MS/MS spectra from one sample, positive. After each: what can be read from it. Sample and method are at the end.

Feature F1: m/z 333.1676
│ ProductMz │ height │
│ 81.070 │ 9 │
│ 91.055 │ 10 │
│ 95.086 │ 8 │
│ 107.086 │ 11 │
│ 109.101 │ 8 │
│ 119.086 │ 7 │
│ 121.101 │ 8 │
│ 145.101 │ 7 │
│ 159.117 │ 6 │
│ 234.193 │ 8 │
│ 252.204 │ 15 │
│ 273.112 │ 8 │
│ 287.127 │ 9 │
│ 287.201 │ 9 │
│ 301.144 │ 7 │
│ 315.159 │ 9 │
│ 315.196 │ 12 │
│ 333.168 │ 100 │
Best ion formula, uncertain: C17H26NaO5+. This ion alone may not settle the call. Observed at 8.7 min.

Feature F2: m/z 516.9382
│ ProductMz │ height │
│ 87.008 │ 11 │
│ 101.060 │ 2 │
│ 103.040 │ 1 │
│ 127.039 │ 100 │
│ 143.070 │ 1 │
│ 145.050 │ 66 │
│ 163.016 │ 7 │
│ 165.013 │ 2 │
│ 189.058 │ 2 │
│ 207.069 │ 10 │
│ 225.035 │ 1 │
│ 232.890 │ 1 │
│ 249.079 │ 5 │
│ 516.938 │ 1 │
Low-mass fragments fit 145.050 C6H9O4+, 127.039 C6H7O3+, 87.008 C3H3O3+. Observed at 8.6 min.

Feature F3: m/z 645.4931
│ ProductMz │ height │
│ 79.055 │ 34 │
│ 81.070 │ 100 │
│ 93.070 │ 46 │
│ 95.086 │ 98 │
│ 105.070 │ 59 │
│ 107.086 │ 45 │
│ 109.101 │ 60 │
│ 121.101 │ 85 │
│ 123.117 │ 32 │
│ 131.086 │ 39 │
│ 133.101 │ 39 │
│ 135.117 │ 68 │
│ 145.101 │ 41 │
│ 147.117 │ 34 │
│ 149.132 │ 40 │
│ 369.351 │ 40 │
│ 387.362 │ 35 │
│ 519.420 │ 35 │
Best ion formula, uncertain: C36H69O9+. This ion alone may not settle the call. Observed at 8.6 min.

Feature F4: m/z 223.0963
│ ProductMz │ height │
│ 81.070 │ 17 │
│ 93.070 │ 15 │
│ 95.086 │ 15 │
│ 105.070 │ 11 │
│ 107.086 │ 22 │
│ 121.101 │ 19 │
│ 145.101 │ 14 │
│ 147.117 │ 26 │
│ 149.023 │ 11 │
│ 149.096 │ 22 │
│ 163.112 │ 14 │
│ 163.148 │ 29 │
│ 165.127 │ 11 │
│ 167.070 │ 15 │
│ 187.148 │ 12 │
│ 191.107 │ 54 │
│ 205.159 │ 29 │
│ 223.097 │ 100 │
Fragments: 149.096 C10H13O+, 107.086 C8H11+. C12H15O4+; most likely C12H14O4 as [M+H]+. No structure assigned. Observed at 8.8 min.

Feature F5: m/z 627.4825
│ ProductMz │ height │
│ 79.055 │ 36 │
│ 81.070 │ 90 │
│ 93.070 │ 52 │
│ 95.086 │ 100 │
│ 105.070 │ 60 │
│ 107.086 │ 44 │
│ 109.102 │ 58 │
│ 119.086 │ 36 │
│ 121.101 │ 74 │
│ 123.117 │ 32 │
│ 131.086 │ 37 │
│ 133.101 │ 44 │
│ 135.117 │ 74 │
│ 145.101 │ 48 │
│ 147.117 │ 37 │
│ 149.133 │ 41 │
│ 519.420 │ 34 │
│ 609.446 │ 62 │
Fragments: 135.117 C10H15+, 109.102 C8H13+, 105.070 C8H9+, 95.086 C7H11+, 93.070 C7H9+, 81.070 C6H9+. C36H67O8+; most likely C36H66O8 as [M+H]+. No structure assigned. Observed at 8.6 min.

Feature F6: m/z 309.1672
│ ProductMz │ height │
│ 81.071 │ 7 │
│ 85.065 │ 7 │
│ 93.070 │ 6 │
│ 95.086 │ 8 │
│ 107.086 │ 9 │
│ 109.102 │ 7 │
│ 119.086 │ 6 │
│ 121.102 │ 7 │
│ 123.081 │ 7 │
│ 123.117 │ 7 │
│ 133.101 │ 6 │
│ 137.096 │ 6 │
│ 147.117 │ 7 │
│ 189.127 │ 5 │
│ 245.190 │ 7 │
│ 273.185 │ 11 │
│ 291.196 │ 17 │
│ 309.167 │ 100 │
Ion formula C15H26NaO5+; adduct and structure open. This ion alone may not settle the call. Observed at 8.7 min.

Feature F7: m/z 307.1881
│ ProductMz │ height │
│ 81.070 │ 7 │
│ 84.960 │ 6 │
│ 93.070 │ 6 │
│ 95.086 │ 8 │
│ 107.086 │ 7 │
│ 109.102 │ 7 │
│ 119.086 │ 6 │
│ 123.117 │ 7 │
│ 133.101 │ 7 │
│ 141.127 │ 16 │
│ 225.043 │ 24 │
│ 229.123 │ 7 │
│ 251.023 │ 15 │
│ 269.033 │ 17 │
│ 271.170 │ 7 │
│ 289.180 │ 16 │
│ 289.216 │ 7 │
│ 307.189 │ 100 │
Best ion formula, uncertain: C16H28NaO4+. This ion alone may not settle the call. Observed at 8.9 min.

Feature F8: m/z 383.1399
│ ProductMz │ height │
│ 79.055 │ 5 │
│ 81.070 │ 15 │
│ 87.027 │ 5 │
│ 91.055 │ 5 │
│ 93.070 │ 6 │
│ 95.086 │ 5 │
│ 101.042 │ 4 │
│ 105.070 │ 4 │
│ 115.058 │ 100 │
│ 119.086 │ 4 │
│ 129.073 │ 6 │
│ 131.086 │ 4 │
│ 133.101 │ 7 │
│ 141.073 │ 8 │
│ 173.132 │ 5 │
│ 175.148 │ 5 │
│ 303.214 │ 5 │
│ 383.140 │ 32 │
Low-mass fragments fit 93.070 C7H9+, 81.070 C6H9+. Observed at 8.8 min.

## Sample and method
Source given for the study: environmental samples
Mass spectrometer: Q Exactive
Study design: Twenty-five common xenobiotics were spiked at several amounts into coastal seawater and stored at pH 2 or pH 7 for 20 h. Samples were then extracted on PPL resin to test extraction efficiency and possible hydrolytic degradation.
Sample: time: 20 h; storage ph: 2; setting: coastal seawater pier; dose: 1 ng; treatment: xenobiotic mix spike; material: seawater extracted on PPL resin
Project: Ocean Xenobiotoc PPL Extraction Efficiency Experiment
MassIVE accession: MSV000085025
